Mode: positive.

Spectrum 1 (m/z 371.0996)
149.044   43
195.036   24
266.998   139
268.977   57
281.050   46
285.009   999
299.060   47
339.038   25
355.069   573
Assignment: Likely siloxane background ion. This scan alone may not settle the call. Retention time: 84.9 min.

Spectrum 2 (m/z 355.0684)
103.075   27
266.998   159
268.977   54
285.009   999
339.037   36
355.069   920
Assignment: Likely siloxane background ion. Retention time: 84.8 min.

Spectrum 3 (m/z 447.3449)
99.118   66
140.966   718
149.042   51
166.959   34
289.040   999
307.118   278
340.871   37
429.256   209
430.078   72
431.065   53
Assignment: Ion formula probably C28H47O4+. This scan alone may not settle the call. Some main peaks are unassigned, so the spectrum may be mixed. Retention time: 84.9 min.

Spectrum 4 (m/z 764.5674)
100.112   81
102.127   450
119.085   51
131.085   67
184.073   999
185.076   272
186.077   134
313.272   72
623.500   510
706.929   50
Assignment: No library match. Formula: undetermined. Fragments with one fitting formula: 131.085 C10H11+, 119.085 C9H11+, 102.127 C6H16N+, 100.112 C6H14N+. Retention time: 83.7 min.

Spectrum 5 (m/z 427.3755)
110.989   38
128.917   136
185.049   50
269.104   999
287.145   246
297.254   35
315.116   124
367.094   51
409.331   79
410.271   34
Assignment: Composition C26H51O4+; not identified further. This scan alone may not settle the call. Some main peaks are unassigned, so the spectrum may be mixed. Retention time: 84.6 min.

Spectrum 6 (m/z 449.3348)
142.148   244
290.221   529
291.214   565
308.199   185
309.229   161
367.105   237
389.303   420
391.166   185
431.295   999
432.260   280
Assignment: Ion formula probably C26H45N2O4+. This scan alone may not settle the call. Retention time: 85.0 min.

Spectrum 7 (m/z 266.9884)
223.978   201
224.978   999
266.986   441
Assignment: Likely inorganic or metal-containing ion. Retention time: 84.6 min.

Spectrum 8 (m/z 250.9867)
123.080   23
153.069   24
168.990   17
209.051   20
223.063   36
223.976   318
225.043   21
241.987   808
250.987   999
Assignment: Likely inorganic or metal-containing ion. Retention time: 84.0 min.

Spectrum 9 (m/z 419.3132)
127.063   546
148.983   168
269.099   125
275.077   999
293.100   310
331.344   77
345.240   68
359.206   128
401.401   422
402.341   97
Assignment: Ion formula probably C26H43O4+. This scan alone may not settle the call. Some main peaks are unassigned, so the spectrum may be mixed. Retention time: 85.0 min.

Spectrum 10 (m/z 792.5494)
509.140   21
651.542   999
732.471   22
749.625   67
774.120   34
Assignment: Ion formula probably C45H79NO8P+. Retention time: 84.4 min.

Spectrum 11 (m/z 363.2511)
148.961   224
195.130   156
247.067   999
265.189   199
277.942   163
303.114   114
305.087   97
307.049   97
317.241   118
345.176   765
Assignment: Ion formula probably C22H35O4+. This scan alone may not settle the call. Some main peaks are unassigned, so the spectrum may be mixed. Retention time: 84.5 min.

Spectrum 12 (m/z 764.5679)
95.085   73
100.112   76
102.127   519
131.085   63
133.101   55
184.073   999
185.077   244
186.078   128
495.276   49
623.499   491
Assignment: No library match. Formula: undetermined. Fragments with one fitting formula: 133.101 C10H13+, 131.085 C10H11+, 102.127 C6H16N+, 100.112 C6H14N+, 95.085 C7H11+. Retention time: 84.8 min.

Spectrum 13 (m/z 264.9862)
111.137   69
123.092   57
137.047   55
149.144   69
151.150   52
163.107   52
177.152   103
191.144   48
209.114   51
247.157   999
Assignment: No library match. Formula: undetermined. Retention time: 85.1 min.

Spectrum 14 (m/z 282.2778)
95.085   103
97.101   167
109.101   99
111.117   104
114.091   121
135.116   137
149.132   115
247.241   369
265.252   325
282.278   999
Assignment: Tentatively the lipid FA 18:1 amide (C18H35NO, [M+H]+). Retention time: 84.9 min.
Annotated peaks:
  282.278: C18H36NO+ (precursor)
  265.252: C18H33O+
  247.241: C18H31+
  149.132: C11H17+
  135.116: C10H15+
  114.091: C6H12NO+
  111.117: C8H15+
  109.101: C8H13+
  97.101: C7H13+
  95.085: C7H11+

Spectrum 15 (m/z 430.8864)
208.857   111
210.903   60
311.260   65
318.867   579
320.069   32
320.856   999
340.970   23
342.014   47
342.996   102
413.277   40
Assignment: Likely inorganic or metal-containing ion. Retention time: 84.0 min.

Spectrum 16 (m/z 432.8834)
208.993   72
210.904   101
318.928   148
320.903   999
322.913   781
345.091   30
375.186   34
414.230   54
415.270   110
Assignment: Likely inorganic or metal-containing ion. This scan alone may not settle the call. Retention time: 84.2 min.

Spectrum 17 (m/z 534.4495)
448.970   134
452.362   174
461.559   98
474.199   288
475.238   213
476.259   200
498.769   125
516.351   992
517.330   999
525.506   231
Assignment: Ion formula probably C33H60NO4+. This scan alone may not settle the call. Some main peaks are unassigned, so the spectrum may be mixed. Retention time: 84.7 min.

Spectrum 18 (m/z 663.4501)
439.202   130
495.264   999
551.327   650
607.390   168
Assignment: Likely Tris(2,4-di-tert-butylphenyl)phosphate, CC(C)(C)c1ccc(OP(=O)(Oc2ccc(C(C)(C)C)cc2C(C)(C)C)Oc2ccc(C(C)(C)C)cc2C(C)(C)C)c(C(C)(C)C)c1 (C42H63O4P, [M+H]+). Class: Organic phosphoric acids and derivatives. Retention time: 83.7 min.
Annotated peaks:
  607.390: C38H56O4P+
  551.327: C34H48O4P+
  495.264: C30H40O4P+
  439.202: C26H32O4P+
Chance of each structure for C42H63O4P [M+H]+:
  0.80 Tris(2,4-di-tert-butylphenyl)phosphate, CC(C)(C)c1ccc(OP(=O)(Oc2ccc(C(C)(C)C)cc2C(C)(C)C)Oc2ccc(C(C)(C)C)cc2C(C)(C)C)c(C(C)(C)C)c1
  0.04 tris(3,5-ditert-butylphenyl) phosphate, CC(C)(C)c1cc(OP(=O)(Oc2cc(C(C)(C)C)cc(C(C)(C)C)c2)Oc2cc(C(C)(C)C)cc(C(C)(C)C)c2)cc(C(C)(C)C)c1
  0.16 other

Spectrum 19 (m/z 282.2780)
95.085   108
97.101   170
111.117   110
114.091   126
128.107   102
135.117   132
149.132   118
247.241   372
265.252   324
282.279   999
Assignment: Tentatively the lipid FA 18:1 amide (C18H35NO, [M+H]+). Retention time: 83.8 min.
Annotated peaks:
  282.279: C18H36NO+ (precursor)
  265.252: C18H33O+
  247.241: C18H31+
  149.132: C11H17+
  135.117: C10H15+
  128.107: C7H14NO+
  114.091: C6H12NO+
  111.117: C8H15+
  97.101: C7H13+
  95.085: C7H11+

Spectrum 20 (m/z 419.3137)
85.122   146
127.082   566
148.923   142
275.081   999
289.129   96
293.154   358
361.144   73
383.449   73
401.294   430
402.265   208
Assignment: Ion formula probably C26H43O4+. This scan alone may not settle the call. Some main peaks are unassigned, so the spectrum may be mixed. Retention time: 83.9 min.

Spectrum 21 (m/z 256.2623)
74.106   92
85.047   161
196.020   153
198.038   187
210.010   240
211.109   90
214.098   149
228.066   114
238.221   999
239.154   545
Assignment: Ion formula probably C16H34NO+. This scan alone may not settle the call. Some main peaks are unassigned, so the spectrum may be mixed. Retention time: 84.4 min.

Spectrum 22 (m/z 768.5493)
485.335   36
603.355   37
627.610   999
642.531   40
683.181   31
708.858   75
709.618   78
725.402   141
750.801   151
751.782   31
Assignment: Ion formula probably C43H79NO8P+. Some main peaks are unassigned, so the spectrum may be mixed. Retention time: 85.1 min.

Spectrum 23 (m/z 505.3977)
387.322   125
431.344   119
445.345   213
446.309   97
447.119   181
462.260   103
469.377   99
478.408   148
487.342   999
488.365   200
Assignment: Ion formula probably C30H53N2O4+. This scan alone may not settle the call. Retention time: 85.2 min.

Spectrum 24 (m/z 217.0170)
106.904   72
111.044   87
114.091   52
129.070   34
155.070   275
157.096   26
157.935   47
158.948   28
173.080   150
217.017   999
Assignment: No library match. Formula: undetermined. Fragments with one fitting formula: 111.044 C6H7O2+. Retention time: 84.6 min.

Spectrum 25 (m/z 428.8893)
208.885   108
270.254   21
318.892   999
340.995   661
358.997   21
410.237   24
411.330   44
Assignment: Composition C9H16Cl6O4P+; not identified further. This scan alone may not settle the call. Retention time: 84.7 min.

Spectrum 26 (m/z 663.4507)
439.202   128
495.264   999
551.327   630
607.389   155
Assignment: Likely Tris(2,4-di-tert-butylphenyl)phosphate, CC(C)(C)c1ccc(OP(=O)(Oc2ccc(C(C)(C)C)cc2C(C)(C)C)Oc2ccc(C(C)(C)C)cc2C(C)(C)C)c(C(C)(C)C)c1 (C42H63O4P, [M+H]+). Class: Organic phosphoric acids and derivatives. Retention time: 84.8 min.
Annotated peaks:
  607.389: C38H56O4P+
  551.327: C34H48O4P+
  495.264: C30H40O4P+
  439.202: C26H32O4P+
Chance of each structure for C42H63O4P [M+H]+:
  0.80 Tris(2,4-di-tert-butylphenyl)phosphate, CC(C)(C)c1ccc(OP(=O)(Oc2ccc(C(C)(C)C)cc2C(C)(C)C)Oc2ccc(C(C)(C)C)cc2C(C)(C)C)c(C(C)(C)C)c1
  0.04 tris(3,5-ditert-butylphenyl) phosphate, CC(C)(C)c1cc(OP(=O)(Oc2cc(C(C)(C)C)cc(C(C)(C)C)c2)Oc2cc(C(C)(C)C)cc(C(C)(C)C)c2)cc(C(C)(C)C)c1
  0.16 other

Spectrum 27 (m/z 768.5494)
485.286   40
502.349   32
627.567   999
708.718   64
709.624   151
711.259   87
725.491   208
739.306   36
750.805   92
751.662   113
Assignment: Ion formula probably C43H79NO8P+. Retention time: 84.0 min.
Annotated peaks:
  627.567: C42H75O3+

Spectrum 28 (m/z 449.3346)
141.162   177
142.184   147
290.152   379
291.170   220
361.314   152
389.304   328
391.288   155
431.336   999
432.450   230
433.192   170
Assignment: Ion formula probably C26H45N2O4+. This scan alone may not settle the call. Retention time: 83.9 min.

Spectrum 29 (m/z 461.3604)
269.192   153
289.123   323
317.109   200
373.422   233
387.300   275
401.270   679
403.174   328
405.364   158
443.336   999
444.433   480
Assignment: Ion formula probably C29H49O4+. This scan alone may not settle the call. Some main peaks are unassigned, so the spectrum may be mixed. Retention time: 84.2 min.

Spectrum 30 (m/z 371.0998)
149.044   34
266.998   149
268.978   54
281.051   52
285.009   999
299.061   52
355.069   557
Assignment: Likely siloxane background ion. This scan alone may not settle the call. Retention time: 83.8 min.

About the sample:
Sample origin: Mus musculus
Mass spectrometer: LTQ Orbitrap Velos
Study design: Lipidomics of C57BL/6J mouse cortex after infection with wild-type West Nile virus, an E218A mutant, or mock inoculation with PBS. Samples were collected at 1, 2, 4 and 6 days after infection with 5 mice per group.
Material: brain cortex
Treatment: mock (PBS)
Strain: C57BL/6J
Extract: MPLEx chloroform/methanol, lipid phase
Time: 6 days
Method: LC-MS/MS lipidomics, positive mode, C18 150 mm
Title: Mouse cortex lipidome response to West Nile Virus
Tags: omics, lipidomics, WNV
